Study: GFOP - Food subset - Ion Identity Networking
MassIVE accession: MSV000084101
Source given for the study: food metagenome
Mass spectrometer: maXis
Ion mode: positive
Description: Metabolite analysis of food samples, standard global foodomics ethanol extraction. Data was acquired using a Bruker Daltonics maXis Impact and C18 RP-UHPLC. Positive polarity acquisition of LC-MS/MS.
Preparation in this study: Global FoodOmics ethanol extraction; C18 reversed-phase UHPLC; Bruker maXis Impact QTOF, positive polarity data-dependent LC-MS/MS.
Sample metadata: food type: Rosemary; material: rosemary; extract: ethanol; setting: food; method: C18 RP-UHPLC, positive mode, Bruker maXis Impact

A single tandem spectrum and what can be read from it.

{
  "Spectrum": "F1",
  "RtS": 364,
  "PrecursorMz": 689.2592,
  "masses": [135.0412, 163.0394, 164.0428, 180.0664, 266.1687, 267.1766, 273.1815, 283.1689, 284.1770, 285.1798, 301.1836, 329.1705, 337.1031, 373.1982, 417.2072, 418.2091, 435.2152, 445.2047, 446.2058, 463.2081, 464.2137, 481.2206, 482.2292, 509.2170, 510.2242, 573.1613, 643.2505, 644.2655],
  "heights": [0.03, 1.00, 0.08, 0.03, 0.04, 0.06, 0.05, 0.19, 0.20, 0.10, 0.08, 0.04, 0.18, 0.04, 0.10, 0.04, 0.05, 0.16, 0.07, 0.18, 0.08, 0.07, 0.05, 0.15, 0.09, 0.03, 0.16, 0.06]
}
Ranked ion formulas (unconfirmed): C37H38N4NaO8+ 0.10. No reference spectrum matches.
